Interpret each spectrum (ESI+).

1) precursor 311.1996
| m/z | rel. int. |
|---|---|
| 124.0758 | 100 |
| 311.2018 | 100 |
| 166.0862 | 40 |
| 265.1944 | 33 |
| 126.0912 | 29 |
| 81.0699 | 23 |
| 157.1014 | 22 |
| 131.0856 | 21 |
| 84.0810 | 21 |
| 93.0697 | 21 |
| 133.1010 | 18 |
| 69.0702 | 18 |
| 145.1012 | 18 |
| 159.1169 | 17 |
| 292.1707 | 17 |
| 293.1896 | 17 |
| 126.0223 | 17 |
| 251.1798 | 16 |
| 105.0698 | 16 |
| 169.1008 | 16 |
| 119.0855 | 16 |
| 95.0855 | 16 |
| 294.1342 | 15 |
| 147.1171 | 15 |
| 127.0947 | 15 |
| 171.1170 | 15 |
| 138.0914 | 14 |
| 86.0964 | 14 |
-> Mass differences fit H2O to 293.1896, CH2O2 to 265.1944. Small ions: 171.1170 C13H15+, 169.1008 C13H13+, 159.1169 C12H15+, 157.1014 C12H13+, 147.1171 C11H15+, 145.1012 C11H13+, 133.1010 C10H13+, 131.0856 C10H11+, 119.0855 C9H11+, 105.0698 C8H9+, 95.0855 C7H11+, 93.0697 C7H9+, 86.0964 C5H12N+, 84.0810 C5H10N+, 81.0699 C6H9+, 69.0702 C5H9+. No formula scored well. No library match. RT 3.1 min.

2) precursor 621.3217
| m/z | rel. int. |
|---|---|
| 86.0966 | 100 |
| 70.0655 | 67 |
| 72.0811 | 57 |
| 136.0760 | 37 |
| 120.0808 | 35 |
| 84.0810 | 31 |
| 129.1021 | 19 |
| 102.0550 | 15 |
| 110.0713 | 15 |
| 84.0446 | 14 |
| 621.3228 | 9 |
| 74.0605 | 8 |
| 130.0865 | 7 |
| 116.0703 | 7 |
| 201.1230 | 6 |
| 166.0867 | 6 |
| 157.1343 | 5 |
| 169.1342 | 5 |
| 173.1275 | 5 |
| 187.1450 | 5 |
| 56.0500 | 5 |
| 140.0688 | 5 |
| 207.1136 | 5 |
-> C27H46N6NaO9+; most likely C27H46N6O9 as [M+Na]+. No structure assigned. Likely class: Polypeptides. Another ion of the same compound would help confirm this. RT 3.0 min.
Annotated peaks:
621.3228 C27H46N6NaO9+ (precursor)
201.1230 C9H17N2O3+
169.1342 C9H17N2O+
166.0867 C9H12NO2+
157.1343 C8H17N2O+
140.0688 C5H11NNaO2+
136.0760 C8H10NO+
130.0865 C6H12NO2+
129.1021 C6H13N2O+
120.0808 C8H10N+
116.0703 C5H10NO2+
110.0713 C5H8N3+
102.0550 C4H8NO2+
86.0966 C5H12N+
84.0810 C5H10N+
84.0446 C4H6NO+
74.0605 C3H8NO+
72.0811 C4H10N+
70.0655 C4H8N+
56.0500 C3H6N+

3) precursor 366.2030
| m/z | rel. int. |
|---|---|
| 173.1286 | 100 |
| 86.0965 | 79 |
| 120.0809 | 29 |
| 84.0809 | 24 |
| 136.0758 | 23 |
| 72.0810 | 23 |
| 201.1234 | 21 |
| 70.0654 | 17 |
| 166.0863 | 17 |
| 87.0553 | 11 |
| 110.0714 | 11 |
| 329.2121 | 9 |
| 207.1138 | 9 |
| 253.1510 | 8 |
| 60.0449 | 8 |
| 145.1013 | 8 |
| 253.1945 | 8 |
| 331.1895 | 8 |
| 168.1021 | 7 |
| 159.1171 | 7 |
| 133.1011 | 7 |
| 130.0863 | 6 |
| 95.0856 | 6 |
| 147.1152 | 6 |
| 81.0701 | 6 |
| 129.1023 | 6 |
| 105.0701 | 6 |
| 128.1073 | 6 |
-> [M+H]+ of C18H27N3O5; a weak lead is Ser-Leu-Phe, CC(C)CC(NC(=O)C(N)CO)C(=O)NC(Cc1ccccc1)C(=O)O or something close to it. RT 3.0 min.
Candidates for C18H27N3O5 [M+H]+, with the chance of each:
Ser-Leu-Phe, CC(C)CC(NC(=O)C(N)CO)C(=O)NC(Cc1ccccc1)C(=O)O: 25%
Ser-Ile-Phe, CCC(C)C(NC(=O)C(N)CO)C(=O)NC(Cc1ccccc1)C(=O)O: 7%
something else: 68%
Annotated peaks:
207.1138 C11H15N2O2+
201.1234 C9H17N2O3+
173.1286 C8H17N2O2+
168.1021 C9H14NO2+
166.0863 C9H12NO2+
159.1171 C12H15+
145.1013 C11H13+
136.0758 C8H10NO+
133.1011 C10H13+
130.0863 C6H12NO2+
129.1023 C6H13N2O+
128.1073 C7H14NO+
120.0809 C8H10N+
110.0714 C5H8N3+
105.0701 C8H9+
95.0856 C7H11+
87.0553 C3H7N2O+
86.0965 C5H12N+
84.0809 C5H10N+
81.0701 C6H9+
72.0810 C4H10N+
70.0654 C4H8N+
60.0449 C2H6NO+

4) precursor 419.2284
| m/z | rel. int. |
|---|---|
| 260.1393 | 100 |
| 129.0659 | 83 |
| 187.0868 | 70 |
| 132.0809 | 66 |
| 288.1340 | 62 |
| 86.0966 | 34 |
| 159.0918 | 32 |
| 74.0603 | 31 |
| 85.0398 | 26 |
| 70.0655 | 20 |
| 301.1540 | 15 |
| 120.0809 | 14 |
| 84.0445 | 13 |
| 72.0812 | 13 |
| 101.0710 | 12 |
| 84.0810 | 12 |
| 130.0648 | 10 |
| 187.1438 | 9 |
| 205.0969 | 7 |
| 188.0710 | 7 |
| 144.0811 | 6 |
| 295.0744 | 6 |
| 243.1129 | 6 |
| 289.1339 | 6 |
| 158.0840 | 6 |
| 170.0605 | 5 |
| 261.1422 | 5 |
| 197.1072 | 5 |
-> [M+H]+ of C21H30N4O5; a weak lead is CCC(C)C(NC(=O)C(Cc1c[nH]c2ccccc12)NC(=O)C(N)C(C)O)C(=O)O or something close to it. Likely class: Polypeptides. RT 3.1 min.
Annotated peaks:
301.1540 C17H21N2O3+
289.1339 C19H17N2O+
288.1340 C15H18N3O3+
260.1393 C14H18N3O2+
243.1129 C14H15N2O2+
205.0969 C11H13N2O2+
197.1072 C13H13N2+
188.0710 C11H10NO2+
187.1438 C9H19N2O2+
187.0868 C11H11N2O+
170.0605 C11H8NO+
159.0918 C10H11N2+
144.0811 C10H10N+
132.0809 C9H10N+
130.0648 C9H8N+
129.0659 C5H9N2O2+
120.0809 C8H10N+
101.0710 C4H9N2O+
86.0966 C5H12N+
85.0398 C3H5N2O+
84.0810 C5H10N+
84.0445 C4H6NO+
74.0603 C3H8NO+
72.0812 C4H10N+
70.0655 C4H8N+

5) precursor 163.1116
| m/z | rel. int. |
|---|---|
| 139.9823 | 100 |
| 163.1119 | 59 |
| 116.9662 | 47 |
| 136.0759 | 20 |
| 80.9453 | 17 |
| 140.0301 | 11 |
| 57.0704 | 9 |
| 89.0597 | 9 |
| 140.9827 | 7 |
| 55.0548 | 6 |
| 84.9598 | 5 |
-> Ion formula probably C11H15O+. Another ion of the same compound would help confirm this. Much of the strong signal is not assigned to this ion. RT 3.0 min.

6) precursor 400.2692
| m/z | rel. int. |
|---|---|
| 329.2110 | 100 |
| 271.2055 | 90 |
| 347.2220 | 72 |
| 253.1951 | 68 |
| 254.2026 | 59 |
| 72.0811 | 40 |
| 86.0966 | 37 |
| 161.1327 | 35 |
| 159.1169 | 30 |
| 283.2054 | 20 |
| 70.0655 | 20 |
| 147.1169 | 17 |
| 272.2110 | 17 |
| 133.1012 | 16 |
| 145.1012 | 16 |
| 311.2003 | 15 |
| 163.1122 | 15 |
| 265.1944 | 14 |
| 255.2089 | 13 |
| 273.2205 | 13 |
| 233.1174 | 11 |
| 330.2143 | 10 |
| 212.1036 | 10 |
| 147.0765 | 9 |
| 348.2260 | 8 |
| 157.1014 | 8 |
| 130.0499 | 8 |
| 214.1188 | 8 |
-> Ion formula probably C21H38NO6+. Likely class: Steroids and steroid derivatives. RT 3.1 min.
Annotated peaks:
347.2220 C21H31O4+ loss of 2 H2O + NH3
329.2110 C21H29O3+ loss of H9NO3
311.2003 C21H27O2+ loss of H11NO4
283.2054 C20H27O+
273.2205 C19H29O+
271.2055 C19H27O+
265.1944 C20H25+
254.2026 C19H26+•
253.1951 C19H25+
163.1122 C11H15O+
161.1327 C12H17+
159.1169 C12H15+
157.1014 C12H13+
147.1169 C11H15+
145.1012 C11H13+
133.1012 C10H13+

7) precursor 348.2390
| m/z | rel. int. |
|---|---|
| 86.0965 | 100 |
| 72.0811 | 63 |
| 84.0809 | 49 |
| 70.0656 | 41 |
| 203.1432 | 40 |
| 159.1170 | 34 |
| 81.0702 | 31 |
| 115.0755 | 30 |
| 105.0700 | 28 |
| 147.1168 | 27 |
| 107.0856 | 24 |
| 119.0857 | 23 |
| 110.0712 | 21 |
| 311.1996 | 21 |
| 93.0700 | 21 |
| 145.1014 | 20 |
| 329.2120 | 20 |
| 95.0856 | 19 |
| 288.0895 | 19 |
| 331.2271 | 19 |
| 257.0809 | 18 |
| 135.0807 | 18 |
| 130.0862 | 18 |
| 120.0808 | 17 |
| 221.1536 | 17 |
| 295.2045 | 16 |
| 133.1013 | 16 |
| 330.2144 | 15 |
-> Ion formula probably C17H34NO6+. Another ion of the same compound would help confirm this. RT 2.9 min.
Annotated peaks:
221.1536 C14H21O2+
203.1432 C14H19O+
159.1170 C12H15+
147.1168 C11H15+
145.1014 C11H13+
135.0807 C9H11O+
133.1013 C10H13+
130.0862 C6H12NO2+
120.0808 C8H10N+
119.0857 C9H11+
115.0755 C6H11O2+
107.0856 C8H11+
105.0700 C8H9+
95.0856 C7H11+
93.0700 C7H9+
86.0965 C5H12N+
84.0809 C5H10N+
81.0702 C6H9+
72.0811 C4H10N+
70.0656 C4H8N+

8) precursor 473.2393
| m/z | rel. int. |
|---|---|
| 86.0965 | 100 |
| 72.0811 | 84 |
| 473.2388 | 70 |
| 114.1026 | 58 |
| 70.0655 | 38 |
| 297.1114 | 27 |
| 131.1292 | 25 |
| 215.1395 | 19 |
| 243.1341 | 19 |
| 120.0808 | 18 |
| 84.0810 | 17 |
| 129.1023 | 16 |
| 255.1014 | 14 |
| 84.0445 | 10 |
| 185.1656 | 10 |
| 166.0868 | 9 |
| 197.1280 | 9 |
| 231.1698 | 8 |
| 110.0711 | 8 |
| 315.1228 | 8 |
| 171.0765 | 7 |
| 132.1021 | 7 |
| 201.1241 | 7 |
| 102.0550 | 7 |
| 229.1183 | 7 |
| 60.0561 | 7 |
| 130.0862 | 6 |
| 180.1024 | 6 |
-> C24H33N4O6+; most likely C24H32N4O6 as [M+H]+. No structure assigned. This scan alone may not settle the call. RT 3.1 min.
Annotated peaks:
473.2388 C24H33N4O6+ (precursor)
315.1228 C18H19O5+
297.1114 C18H17O4+
255.1014 C16H15O3+
243.1341 C11H19N2O4+
231.1698 C11H23N2O3+
229.1183 C10H17N2O4+
215.1395 C10H19N2O3+
201.1241 C9H17N2O3+
197.1280 C10H17N2O2+
185.1656 C10H21N2O+
180.1024 C10H14NO2+
171.0765 C7H11N2O3+
166.0868 C9H12NO2+
132.1021 C6H14NO2+
131.1292 C5H15N4+
130.0862 C6H12NO2+
129.1023 C6H13N2O+
120.0808 C8H10N+
114.1026 C5H12N3+
110.0711 C5H8N3+
102.0550 C4H8NO2+
86.0965 C5H12N+
84.0810 C5H10N+
84.0445 C4H6NO+
72.0811 C4H10N+
70.0655 C4H8N+

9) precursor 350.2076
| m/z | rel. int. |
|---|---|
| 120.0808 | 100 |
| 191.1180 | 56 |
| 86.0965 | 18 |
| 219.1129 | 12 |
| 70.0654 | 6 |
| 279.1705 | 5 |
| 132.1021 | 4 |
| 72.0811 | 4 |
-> [M+H]+ of C18H27N3O4; a weak lead is Ala-Phe-Ile, CCC(C)C(NC(=O)C(Cc1ccccc1)NC(=O)C(C)N)C(=O)O or something close to it. RT 3.0 min.
Candidates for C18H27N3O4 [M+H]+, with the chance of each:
Ala-Phe-Leu, CC(C)CC(NC(=O)C(Cc1ccccc1)NC(=O)C(C)N)C(=O)O: 16%
Ala-Phe-Ile, CCC(C)C(NC(=O)C(Cc1ccccc1)NC(=O)C(C)N)C(=O)O: 12%
something else: 72%
Annotated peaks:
279.1705 C15H23N2O3+ loss of C3H5NO
219.1129 C12H15N2O2+
191.1180 C11H15N2O+
132.1021 C6H14NO2+
120.0808 C8H10N+
86.0965 C5H12N+
72.0811 C4H10N+
70.0654 C4H8N+

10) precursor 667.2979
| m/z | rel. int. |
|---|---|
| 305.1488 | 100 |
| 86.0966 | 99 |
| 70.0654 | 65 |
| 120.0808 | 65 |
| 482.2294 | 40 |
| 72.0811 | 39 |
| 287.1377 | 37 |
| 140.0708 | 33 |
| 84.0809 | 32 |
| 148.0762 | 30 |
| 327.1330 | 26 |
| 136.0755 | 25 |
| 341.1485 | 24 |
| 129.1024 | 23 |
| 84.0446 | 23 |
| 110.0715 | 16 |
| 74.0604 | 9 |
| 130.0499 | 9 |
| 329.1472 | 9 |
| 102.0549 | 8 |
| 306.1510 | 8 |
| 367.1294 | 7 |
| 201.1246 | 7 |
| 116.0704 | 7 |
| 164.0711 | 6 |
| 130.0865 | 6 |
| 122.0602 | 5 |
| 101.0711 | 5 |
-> C34H43N4O10+; most likely C34H42N4O10 as [M+H]+. No structure assigned. This scan alone may not settle the call. RT 3.1 min.
Annotated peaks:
482.2294 C26H32N3O6+
367.1294 C20H19N2O5+
341.1485 C19H21N2O4+
327.1330 C18H19N2O4+
305.1488 C16H21N2O4+
287.1377 C13H21NO6+•
201.1246 C9H17N2O3+
164.0711 C9H10NO2+
148.0762 C9H10NO+
140.0708 C7H10NO2+
136.0755 C8H10NO+
130.0865 C6H12NO2+
130.0499 C5H8NO3+
129.1024 C6H13N2O+
122.0602 C7H8NO+
120.0808 C8H10N+
116.0704 C5H10NO2+
110.0715 C5H8N3+
102.0549 C4H8NO2+
101.0711 C4H9N2O+
86.0966 C5H12N+
84.0809 C5H10N+
84.0446 C4H6NO+
74.0604 C3H8NO+
72.0811 C4H10N+
70.0654 C4H8N+

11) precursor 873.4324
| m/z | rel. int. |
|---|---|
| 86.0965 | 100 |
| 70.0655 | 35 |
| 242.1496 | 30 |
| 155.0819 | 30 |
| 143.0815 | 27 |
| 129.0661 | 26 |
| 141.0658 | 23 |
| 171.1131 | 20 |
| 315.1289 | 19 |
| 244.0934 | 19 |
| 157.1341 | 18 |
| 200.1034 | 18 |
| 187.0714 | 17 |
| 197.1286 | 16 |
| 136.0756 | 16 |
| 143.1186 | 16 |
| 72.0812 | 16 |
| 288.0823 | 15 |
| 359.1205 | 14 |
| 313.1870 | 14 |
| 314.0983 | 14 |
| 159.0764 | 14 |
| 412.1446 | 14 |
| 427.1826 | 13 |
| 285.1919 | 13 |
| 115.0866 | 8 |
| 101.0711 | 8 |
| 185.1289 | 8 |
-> Small ions: 171.1131 C8H15N2O2+, 159.0764 C6H11N2O3+, 157.1341 C8H17N2O+, 155.0819 C7H11N2O2+, 143.1186 C7H15N2O+, 143.0815 C6H11N2O2+, 141.0658 C6H9N2O2+, 129.0661 C5H9N2O2+, 115.0866 C5H11N2O+, 101.0711 C4H9N2O+, 86.0965 C5H12N+, 72.0812 C4H10N+, 70.0655 C4H8N+. No formula scored well. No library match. RT 3.0 min.

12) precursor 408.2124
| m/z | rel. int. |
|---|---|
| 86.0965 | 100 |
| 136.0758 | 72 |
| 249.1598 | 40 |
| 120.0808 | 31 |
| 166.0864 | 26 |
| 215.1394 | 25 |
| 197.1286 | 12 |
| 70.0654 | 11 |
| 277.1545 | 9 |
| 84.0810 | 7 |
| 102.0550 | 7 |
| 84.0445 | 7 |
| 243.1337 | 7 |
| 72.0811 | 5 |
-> C20H30N3O6+; most likely C20H29N3O6 as [M+H]+. No structure assigned. Likely class: Polypeptides. RT 3.0 min.
Candidates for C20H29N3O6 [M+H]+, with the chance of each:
Glu-Leu-Phe, CC(C)CC(NC(=O)C(N)CCC(=O)O)C(=O)NC(Cc1ccccc1)C(=O)O: 8%
Glu-Ile-Phe, CCC(C)C(NC(=O)C(N)CCC(=O)O)C(=O)NC(Cc1ccccc1)C(=O)O: 3%
something else: 89%
Annotated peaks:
277.1545 C15H21N2O3+
249.1598 C14H21N2O2+
243.1337 C11H19N2O4+
215.1394 C10H19N2O3+
197.1286 C10H17N2O2+
166.0864 C9H12NO2+
136.0758 C8H10NO+
120.0808 C8H10N+
102.0550 C4H8NO2+
86.0965 C5H12N+
84.0810 C5H10N+
84.0445 C4H6NO+
72.0811 C4H10N+
70.0654 C4H8N+

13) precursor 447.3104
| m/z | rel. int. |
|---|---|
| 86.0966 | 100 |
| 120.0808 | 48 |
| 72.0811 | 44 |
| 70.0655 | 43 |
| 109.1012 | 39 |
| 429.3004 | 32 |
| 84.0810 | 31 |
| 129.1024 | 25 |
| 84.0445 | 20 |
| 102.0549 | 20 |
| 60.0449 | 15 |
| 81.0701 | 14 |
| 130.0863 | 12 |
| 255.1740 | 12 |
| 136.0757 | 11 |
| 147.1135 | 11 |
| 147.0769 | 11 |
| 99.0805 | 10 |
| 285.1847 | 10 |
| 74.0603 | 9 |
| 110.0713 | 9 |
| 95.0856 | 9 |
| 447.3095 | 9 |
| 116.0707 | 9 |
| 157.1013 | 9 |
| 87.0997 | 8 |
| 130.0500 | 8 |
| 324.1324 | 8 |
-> Mass differences fit H2O to 429.3004. Small ions: 157.1013 C12H13+, 130.0863 C6H12NO2+, 130.0500 C5H8NO3+, 129.1024 C6H13N2O+, 120.0808 C8H10N+, 116.0707 C5H10NO2+, 110.0713 C5H8N3+, 109.1012 C8H13+, 102.0549 C4H8NO2+, 99.0805 C6H11O+, 95.0856 C7H11+, 86.0966 C5H12N+, 84.0810 C5H10N+, 84.0445 C4H6NO+, 81.0701 C6H9+, 74.0603 C3H8NO+, 72.0811 C4H10N+, 70.0655 C4H8N+, 60.0449 C2H6NO+. No formula scored well. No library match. RT 3.0 min.

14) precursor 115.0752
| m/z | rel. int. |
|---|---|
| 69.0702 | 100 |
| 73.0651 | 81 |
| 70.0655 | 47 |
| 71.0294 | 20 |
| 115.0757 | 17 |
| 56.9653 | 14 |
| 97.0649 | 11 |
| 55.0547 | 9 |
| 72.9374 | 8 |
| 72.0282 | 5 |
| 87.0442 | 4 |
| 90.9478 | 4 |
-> Mass differences fit H2O to 97.0649, C2H2O to 73.0651, CH2O2 to 69.0702. Small ions: 97.0649 C6H9O+, 73.0651 C4H9O+, 70.0655 C4H8N+, 69.0702 C5H9+, 55.0547 C4H7+. No formula scored well. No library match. RT 2.9 min.

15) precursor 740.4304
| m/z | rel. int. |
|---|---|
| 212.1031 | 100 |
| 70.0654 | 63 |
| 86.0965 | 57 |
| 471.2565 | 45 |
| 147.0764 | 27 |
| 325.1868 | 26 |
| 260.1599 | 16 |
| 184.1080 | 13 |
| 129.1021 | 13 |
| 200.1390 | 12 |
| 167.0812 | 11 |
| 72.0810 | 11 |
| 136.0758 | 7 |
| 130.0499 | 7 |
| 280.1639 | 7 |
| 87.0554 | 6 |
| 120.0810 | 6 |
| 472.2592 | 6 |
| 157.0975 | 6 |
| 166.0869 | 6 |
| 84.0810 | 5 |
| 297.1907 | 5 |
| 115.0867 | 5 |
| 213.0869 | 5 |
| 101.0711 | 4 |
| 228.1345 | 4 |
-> Small ions: 166.0869 C9H12NO2+, 157.0975 C7H13N2O2+, 147.0764 C5H11N2O3+, 136.0758 C8H10NO+, 130.0499 C5H8NO3+, 120.0810 C8H10N+, 87.0554 C3H7N2O+, 86.0965 C5H12N+, 84.0810 C5H10N+, 72.0810 C4H10N+, 70.0654 C4H8N+. No formula scored well. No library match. RT 3.1 min.

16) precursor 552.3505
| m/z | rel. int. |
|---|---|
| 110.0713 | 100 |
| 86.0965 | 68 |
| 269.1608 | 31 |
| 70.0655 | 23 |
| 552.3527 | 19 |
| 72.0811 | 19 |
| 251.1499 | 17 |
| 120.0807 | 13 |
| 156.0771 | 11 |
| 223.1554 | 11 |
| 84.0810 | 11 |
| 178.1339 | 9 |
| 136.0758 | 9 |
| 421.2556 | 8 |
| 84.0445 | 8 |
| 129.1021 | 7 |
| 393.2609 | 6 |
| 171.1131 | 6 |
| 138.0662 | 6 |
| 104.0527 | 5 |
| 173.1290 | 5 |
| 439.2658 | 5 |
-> Ion formula probably C26H46N7O6+. RT 3.0 min.
Annotated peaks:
552.3527 C26H46N7O6+ (precursor)
439.2658 C20H35N6O5+
421.2556 C20H33N6O4+
393.2609 C19H33N6O3+
269.1608 C12H21N4O3+
223.1554 C11H19N4O+
178.1339 C10H16N3+
173.1290 C8H17N2O2+
171.1131 C8H15N2O2+
156.0771 C6H10N3O2+
138.0662 C6H8N3O+
136.0758 C8H10NO+
129.1021 C6H13N2O+
120.0807 C8H10N+
110.0713 C5H8N3+
86.0965 C5H12N+
84.0810 C5H10N+
84.0445 C4H6NO+
72.0811 C4H10N+
70.0655 C4H8N+

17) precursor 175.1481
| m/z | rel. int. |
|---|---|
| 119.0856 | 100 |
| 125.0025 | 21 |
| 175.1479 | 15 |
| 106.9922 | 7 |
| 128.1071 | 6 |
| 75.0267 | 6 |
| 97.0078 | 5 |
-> Ion formula probably C13H19+. RT 3.0 min.
Annotated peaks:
175.1479 C13H19+ (precursor)
119.0856 C9H11+ loss of C4H8

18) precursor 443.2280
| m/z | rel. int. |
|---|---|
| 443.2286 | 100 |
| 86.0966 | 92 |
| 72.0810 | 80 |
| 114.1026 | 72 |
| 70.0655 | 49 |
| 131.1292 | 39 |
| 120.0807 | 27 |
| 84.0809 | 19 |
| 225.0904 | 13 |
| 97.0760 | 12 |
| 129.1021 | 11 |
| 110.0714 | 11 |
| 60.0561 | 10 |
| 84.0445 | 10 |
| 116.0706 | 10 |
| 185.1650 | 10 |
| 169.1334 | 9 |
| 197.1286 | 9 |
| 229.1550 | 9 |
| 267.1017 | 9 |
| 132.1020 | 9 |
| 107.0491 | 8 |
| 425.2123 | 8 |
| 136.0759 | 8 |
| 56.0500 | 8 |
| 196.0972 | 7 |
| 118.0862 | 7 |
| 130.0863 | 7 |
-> C23H31N4O5+; most likely C23H30N4O5 as [M+H]+. No structure assigned. This scan alone may not settle the call. RT 3.1 min.
Annotated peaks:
443.2286 C23H31N4O5+ (precursor)
267.1017 C17H15O3+
229.1550 C11H21N2O3+
225.0904 C15H13O2+
197.1286 C10H17N2O2+
196.0972 C10H14NO3+
185.1650 C10H21N2O+
169.1334 C9H17N2O+
136.0759 C8H10NO+
132.1020 C6H14NO2+
131.1292 C5H15N4+
130.0863 C6H12NO2+
129.1021 C6H13N2O+
120.0807 C8H10N+
118.0862 C5H12NO2+
116.0706 C5H10NO2+
114.1026 C5H12N3+
110.0714 C5H8N3+
107.0491 C7H7O+
97.0760 C5H9N2+
86.0966 C5H12N+
84.0809 C5H10N+
84.0445 C4H6NO+
72.0810 C4H10N+
70.0655 C4H8N+
56.0500 C3H6N+

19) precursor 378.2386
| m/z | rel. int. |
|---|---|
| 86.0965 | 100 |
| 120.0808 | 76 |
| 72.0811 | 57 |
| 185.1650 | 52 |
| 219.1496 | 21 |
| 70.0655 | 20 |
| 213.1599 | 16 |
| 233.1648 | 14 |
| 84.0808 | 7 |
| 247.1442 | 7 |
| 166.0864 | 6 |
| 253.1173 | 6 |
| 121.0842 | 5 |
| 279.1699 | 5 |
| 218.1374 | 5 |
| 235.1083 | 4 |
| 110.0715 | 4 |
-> [M+H]+ of C20H31N3O4; a weak lead is Val-Ile-Phe, CCC(C)C(NC(=O)C(N)C(C)C)C(=O)NC(Cc1ccccc1)C(=O)O or something close to it. Likely class: Polypeptides. RT 3.1 min.
Candidates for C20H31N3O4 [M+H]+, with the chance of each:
Val-Leu-Phe, CC(C)CC(NC(=O)C(N)C(C)C)C(=O)NC(Cc1ccccc1)C(=O)O: 19%
Val-Ile-Phe, CCC(C)C(NC(=O)C(N)C(C)C)C(=O)NC(Cc1ccccc1)C(=O)O: 8%
something else: 73%
Annotated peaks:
279.1699 C15H23N2O3+ loss of C5H9NO
253.1173 C12H17N2O4+
247.1442 C14H19N2O2+
235.1083 C12H15N2O3+
233.1648 C14H21N2O+
219.1496 C13H19N2O+
213.1599 C11H21N2O2+
185.1650 C10H21N2O+
166.0864 C9H12NO2+
120.0808 C8H10N+
110.0715 C5H8N3+
86.0965 C5H12N+
84.0808 C5H10N+
72.0811 C4H10N+
70.0655 C4H8N+
